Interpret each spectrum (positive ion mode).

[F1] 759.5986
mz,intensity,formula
388.286,20,C24H38NO3+
388.785,9,
391.293,100,
392.297,24,
396.271,11,C20H39NNaO5+
572.436,9,
572.938,7,
What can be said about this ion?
Best ion formula, uncertain: C42H80N4NaO6+. Another ion of the same compound would help confirm this. Estimated probability 0.73. Retention time: 403 s.

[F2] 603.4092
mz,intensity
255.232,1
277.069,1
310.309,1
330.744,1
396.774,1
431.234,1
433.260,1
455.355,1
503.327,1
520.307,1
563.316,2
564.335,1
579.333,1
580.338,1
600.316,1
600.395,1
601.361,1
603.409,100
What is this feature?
Best ion formula, uncertain: C30H60NaO10+. Another ion of the same compound would help confirm this. Retention time: 405 s.

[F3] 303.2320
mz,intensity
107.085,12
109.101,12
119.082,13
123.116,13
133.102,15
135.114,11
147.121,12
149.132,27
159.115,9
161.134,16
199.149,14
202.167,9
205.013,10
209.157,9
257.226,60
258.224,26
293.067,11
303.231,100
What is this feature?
Composition C20H31O2+; not identified further. Retention time: 407 s.

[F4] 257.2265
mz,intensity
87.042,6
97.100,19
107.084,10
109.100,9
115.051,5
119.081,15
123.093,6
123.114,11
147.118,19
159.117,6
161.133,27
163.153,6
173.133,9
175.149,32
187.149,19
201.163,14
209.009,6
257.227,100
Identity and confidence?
Composition C19H29+; not identified further. This scan alone may not settle the call. Retention time: 407 s.

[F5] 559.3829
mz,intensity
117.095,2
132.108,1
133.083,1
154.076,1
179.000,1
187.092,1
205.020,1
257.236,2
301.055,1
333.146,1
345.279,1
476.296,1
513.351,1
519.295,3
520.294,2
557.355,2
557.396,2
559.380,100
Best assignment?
Best ion formula, uncertain: C28H56NaO9+. This scan alone may not settle the call. Retention time: 407 s.

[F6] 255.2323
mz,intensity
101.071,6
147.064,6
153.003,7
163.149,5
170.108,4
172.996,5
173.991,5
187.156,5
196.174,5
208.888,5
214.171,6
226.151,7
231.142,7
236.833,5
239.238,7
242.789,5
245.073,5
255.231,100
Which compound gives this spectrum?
Best ion formula, uncertain: C16H31O2+. This scan alone may not settle the call. Retention time: 409 s.

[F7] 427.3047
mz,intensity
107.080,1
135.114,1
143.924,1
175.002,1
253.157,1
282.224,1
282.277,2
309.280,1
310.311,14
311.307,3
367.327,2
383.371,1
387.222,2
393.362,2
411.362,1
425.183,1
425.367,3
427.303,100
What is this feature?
Best ion formula, uncertain: C22H44NaO6+. Another ion of the same compound would help confirm this. Retention time: 410 s.

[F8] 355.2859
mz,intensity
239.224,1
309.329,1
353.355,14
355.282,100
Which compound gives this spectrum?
Best ion formula, uncertain: C21H39O4+. This scan alone may not settle the call. Retention time: 410 s.

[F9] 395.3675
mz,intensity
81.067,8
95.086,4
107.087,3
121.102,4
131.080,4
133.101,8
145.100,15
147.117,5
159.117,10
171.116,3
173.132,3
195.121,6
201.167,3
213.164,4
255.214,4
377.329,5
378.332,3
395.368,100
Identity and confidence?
Composition C29H47+; not identified further. This scan alone may not settle the call. Retention time: 411 s.

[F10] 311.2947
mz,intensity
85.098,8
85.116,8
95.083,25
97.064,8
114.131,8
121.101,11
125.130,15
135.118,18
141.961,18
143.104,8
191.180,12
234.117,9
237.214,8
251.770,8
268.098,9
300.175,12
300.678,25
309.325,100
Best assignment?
Best ion formula, uncertain: C20H39O2+. Much of the strong signal is not assigned to this ion. Retention time: 412 s.

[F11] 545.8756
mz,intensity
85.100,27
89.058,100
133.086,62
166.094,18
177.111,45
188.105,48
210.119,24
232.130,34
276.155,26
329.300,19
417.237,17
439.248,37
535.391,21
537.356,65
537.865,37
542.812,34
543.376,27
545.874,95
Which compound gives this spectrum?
Fragments with one fitting formula: 133.086 C6H13O3+, 85.100 C6H13+. Often a marker: 133.086 (polyethylene glycol unit); isomers are possible. No confident formula. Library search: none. Retention time: 414 s.

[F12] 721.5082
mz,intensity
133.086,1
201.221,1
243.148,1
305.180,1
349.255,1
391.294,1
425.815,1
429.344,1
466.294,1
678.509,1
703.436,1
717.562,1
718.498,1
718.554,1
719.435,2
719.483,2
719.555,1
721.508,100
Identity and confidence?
Best ion formula, uncertain: C36H74NaO12+. Another ion of the same compound would help confirm this. Retention time: 415 s.

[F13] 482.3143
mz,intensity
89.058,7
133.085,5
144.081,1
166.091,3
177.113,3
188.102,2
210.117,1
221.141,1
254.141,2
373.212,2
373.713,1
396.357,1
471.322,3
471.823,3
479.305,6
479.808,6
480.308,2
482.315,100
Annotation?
Fragments with one fitting formula: 144.081 C10H10N+. No confident formula. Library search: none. Retention time: 416 s.

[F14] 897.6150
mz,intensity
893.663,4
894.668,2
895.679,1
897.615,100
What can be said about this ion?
Best ion formula, uncertain: C44H90NaO16+. Another ion of the same compound would help confirm this. Retention time: 417 s.

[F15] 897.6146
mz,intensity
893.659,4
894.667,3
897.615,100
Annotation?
Best ion formula, uncertain: C44H90NaO16+. Another ion of the same compound would help confirm this. Retention time: 418 s.
